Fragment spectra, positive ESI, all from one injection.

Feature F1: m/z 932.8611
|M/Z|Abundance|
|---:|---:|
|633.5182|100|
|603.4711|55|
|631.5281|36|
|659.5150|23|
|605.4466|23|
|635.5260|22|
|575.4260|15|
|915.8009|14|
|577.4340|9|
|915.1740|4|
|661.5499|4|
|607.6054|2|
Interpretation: Ion formula C59H114NO6+; adduct and structure open. A better scan would help confirm this. Some main peaks are unassigned, so the spectrum may be mixed. Observed at 29.3 min.

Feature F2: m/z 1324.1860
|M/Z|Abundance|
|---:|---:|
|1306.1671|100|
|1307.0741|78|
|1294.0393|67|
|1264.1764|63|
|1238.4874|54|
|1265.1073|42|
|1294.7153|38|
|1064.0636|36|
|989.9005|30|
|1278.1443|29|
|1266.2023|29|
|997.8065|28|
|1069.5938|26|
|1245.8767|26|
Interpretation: Best ion formula, uncertain: C90H156NaO4+. Another ion of the same compound would help confirm this. Observed at 29.2 min.

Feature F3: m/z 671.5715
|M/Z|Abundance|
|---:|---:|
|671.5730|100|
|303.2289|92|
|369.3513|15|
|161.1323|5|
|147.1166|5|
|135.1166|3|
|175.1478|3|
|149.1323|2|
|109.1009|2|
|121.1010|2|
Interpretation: Tentatively the lipid CE 18:2 (C45H76O2, [M+Na]+). Observed at 28.9 min.
Assigned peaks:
  147.1166: C11H15+
  161.1323: C12H17+
  303.2289: C18H32NaO2+
  369.3513: C27H45+
  671.5730: C45H76NaO2+ (precursor)

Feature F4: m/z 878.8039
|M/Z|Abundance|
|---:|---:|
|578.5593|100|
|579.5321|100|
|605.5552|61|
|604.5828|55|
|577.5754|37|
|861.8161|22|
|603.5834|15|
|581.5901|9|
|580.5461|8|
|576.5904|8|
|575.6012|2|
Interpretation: Best ion formula, uncertain: C55H106NO6+. What was isolated is the M+2 isotope of that ion. Observed at 28.2 min.

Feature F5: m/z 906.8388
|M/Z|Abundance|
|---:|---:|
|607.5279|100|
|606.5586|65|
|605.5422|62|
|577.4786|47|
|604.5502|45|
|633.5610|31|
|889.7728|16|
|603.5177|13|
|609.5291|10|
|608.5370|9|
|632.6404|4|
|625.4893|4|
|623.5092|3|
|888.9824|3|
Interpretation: Best ion formula, uncertain: C57H110NO6+. What was isolated is the M+2 isotope of that ion. Observed at 28.7 min.

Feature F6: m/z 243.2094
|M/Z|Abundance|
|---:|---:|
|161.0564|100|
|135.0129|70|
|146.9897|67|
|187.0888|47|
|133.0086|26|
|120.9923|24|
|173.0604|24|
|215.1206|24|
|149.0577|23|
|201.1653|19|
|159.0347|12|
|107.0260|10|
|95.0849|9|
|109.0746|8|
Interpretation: Ion formula C18H27+; adduct and structure open. A better scan would help confirm this. Some main peaks are unassigned, so the spectrum may be mixed. Observed at 28.4 min.

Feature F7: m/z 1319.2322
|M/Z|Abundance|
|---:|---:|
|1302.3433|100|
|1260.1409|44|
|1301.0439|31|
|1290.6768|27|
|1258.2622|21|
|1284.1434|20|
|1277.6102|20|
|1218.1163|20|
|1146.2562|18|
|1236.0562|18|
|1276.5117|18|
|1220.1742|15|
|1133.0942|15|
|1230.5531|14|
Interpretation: Best ion formula, uncertain: C90H160NO4+. Another ion of the same compound would help confirm this. Some main peaks are unassigned, so the spectrum may be mixed. Observed at 29.2 min.

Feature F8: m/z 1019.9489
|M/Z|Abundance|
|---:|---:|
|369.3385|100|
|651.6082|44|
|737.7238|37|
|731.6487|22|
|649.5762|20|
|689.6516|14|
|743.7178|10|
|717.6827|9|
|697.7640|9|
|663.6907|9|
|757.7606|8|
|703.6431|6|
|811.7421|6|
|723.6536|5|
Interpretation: Best ion formula, uncertain: C72H123O2+. A better scan would help confirm this. Some main peaks are unassigned, so the spectrum may be mixed. Observed at 29.0 min.

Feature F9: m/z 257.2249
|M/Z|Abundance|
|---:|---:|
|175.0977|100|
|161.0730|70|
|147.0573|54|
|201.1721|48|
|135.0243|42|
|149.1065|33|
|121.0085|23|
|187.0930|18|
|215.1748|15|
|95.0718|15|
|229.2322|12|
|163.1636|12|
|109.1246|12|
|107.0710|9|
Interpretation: Best ion formula, uncertain: C19H29+. A better scan would help confirm this. Some main peaks are unassigned, so the spectrum may be mixed. Observed at 28.4 min.

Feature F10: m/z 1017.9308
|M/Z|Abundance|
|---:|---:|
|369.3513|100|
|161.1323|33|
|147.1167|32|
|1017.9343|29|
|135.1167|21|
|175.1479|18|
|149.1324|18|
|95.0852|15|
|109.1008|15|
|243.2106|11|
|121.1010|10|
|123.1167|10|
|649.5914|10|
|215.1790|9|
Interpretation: Fragments with one fitting formula: 161.1323 C12H17+, 149.1324 C11H17+, 147.1167 C11H15+, 135.1167 C10H15+, 123.1167 C9H15+, 121.1010 C9H13+, 109.1008 C8H13+, 95.0852 C7H11+. Observed at 28.3 min.

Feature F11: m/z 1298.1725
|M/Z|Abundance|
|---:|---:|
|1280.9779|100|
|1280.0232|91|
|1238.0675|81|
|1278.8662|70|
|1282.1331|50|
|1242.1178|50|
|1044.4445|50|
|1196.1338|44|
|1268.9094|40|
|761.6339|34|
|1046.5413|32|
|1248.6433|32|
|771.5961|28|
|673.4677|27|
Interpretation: Best ion formula, uncertain: C90H153O4+. Another ion of the same compound would help confirm this. Observed at 29.2 min.

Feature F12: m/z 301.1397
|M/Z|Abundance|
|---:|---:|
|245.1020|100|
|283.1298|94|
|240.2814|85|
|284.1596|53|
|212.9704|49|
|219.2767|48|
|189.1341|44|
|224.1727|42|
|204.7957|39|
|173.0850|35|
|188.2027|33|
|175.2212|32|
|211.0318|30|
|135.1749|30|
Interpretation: Best ion formula, uncertain: C16H22NaO4+. A better scan would help confirm this. Observed at 29.2 min.

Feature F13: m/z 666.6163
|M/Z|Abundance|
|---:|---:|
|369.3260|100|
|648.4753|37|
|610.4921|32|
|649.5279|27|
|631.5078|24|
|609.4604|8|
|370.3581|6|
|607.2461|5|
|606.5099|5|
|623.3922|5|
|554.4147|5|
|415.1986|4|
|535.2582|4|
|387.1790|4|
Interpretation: Best ion formula, uncertain: C45H80NO2+. A better scan would help confirm this. Some main peaks are unassigned, so the spectrum may be mixed. Observed at 28.9 min.

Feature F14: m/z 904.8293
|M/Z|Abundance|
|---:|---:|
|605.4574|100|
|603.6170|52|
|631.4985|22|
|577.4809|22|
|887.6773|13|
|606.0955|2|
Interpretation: Best ion formula, uncertain: C57H110NO6+. Some main peaks are unassigned, so the spectrum may be mixed. Observed at 28.5 min.

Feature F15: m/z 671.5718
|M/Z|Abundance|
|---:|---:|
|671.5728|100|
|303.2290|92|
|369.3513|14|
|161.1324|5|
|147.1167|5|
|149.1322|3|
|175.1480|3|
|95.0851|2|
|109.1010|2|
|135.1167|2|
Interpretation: Tentatively the lipid CE 18:2 (C45H76O2, [M+Na]+). Observed at 29.3 min.
Assigned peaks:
  147.1167: C11H15+
  161.1324: C12H17+
  303.2290: C18H32NaO2+
  369.3513: C27H45+
  671.5728: C45H76NaO2+ (precursor)

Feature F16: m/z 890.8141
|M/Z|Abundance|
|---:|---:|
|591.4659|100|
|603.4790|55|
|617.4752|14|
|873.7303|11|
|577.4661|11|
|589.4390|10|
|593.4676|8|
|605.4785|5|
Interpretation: Ion formula C56H108NO6+; adduct and structure open. A better scan would help confirm this. Some main peaks are unassigned, so the spectrum may be mixed. Observed at 28.4 min.

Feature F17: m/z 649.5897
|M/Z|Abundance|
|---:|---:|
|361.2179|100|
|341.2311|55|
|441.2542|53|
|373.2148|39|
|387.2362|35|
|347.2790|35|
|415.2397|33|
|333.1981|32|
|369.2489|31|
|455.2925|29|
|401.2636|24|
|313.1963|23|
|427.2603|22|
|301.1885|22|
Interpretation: Best ion formula, uncertain: C45H77O2+. A better scan would help confirm this. Some main peaks are unassigned, so the spectrum may be mixed. Observed at 28.4 min.

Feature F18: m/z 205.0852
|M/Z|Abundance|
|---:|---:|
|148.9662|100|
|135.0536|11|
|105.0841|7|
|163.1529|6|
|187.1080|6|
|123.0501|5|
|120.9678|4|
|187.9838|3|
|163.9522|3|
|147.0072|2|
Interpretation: Best ion formula, uncertain: C12H13O3+. Some main peaks are unassigned, so the spectrum may be mixed. Observed at 28.8 min.

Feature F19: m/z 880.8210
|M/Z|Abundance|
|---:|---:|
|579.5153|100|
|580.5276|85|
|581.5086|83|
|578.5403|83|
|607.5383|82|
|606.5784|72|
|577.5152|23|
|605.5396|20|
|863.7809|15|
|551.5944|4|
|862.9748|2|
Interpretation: Ion formula C55H108NO6+; adduct and structure open. What was isolated is the M+2 isotope of that ion. Observed at 28.6 min.

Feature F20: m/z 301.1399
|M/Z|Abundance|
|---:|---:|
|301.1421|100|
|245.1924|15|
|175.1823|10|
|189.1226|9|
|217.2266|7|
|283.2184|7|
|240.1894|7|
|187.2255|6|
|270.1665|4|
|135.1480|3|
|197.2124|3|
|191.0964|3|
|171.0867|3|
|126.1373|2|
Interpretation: Ion formula C16H22NaO4+; adduct and structure open. A better scan would help confirm this. Observed at 28.7 min.

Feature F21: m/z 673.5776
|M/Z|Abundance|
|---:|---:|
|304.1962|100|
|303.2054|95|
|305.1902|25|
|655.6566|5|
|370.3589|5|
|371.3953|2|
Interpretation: Best ion formula, uncertain: C45H76NaO2+. What was isolated is the M+2 isotope of that ion. Observed at 28.5 min.

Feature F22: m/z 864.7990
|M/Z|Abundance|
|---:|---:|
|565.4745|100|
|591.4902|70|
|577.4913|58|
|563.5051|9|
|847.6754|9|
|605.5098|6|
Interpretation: Ion formula C54H106NO6+; adduct and structure open. A better scan would help confirm this. Some main peaks are unassigned, so the spectrum may be mixed. Observed at 28.2 min.

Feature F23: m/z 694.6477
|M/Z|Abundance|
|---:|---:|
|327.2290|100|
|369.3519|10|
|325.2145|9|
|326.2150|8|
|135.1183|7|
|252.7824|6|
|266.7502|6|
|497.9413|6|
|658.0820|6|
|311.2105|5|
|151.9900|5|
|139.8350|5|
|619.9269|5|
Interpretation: Best ion formula, uncertain: C47H84NO2+. A better scan would help confirm this. Observed at 28.8 min.

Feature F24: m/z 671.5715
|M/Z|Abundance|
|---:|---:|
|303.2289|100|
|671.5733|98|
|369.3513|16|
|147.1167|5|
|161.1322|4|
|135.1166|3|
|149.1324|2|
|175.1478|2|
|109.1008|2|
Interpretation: Tentatively the lipid CE 18:2 (C45H76O2, [M+Na]+). Observed at 28.3 min.
Assigned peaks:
  147.1167: C11H15+
  161.1322: C12H17+
  303.2289: C18H32NaO2+
  369.3513: C27H45+
  671.5733: C45H76NaO2+ (precursor)

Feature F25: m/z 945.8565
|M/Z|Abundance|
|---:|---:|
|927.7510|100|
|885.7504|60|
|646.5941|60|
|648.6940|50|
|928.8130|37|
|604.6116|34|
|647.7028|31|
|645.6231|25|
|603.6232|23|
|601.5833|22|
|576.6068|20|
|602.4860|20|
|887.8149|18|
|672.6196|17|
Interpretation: Best ion formula, uncertain: C59H113N2O6+. Another ion of the same compound would help confirm this. Observed at 28.7 min.

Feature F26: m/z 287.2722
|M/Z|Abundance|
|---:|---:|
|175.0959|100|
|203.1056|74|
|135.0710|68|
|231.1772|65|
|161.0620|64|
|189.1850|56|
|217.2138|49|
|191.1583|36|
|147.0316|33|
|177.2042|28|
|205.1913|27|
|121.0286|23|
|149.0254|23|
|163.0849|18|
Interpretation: Ion formula C21H35+; adduct and structure open. A better scan would help confirm this. Some main peaks are unassigned, so the spectrum may be mixed. Observed at 28.4 min.

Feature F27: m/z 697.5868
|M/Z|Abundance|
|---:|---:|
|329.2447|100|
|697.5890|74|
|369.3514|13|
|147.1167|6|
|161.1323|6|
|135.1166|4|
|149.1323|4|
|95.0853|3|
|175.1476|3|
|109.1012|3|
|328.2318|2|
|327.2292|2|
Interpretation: C47H78NaO2+; most likely C47H78O2 as [M+Na]+. No structure assigned. Likely class: Steroids and steroid derivatives. Observed at 28.5 min.
Assigned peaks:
  147.1167: C11H15+
  161.1323: C12H17+
  329.2447: C20H34NaO2+
  369.3514: C27H45+
  697.5890: C47H78NaO2+ (precursor)

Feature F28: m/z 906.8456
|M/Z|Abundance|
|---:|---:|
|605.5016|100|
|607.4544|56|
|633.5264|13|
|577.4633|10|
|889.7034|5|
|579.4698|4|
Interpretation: Best ion formula, uncertain: C57H112NO6+. Some main peaks are unassigned, so the spectrum may be mixed. Observed at 29.2 min.

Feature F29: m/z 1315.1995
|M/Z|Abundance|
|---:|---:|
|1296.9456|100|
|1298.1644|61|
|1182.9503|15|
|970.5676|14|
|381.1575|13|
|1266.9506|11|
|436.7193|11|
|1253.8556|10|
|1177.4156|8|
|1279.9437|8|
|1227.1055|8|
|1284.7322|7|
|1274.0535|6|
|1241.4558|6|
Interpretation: Ion formula C90H156NO4+; adduct and structure open. Another ion of the same compound would help confirm this. Some main peaks are unassigned, so the spectrum may be mixed. Observed at 28.3 min.

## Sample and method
Organism: Homo sapiens
Acquired on: LTQ Velos ETD
Clinical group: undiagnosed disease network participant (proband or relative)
Material: blood plasma
Method: LC-MS/MS lipidomics positive mode
Data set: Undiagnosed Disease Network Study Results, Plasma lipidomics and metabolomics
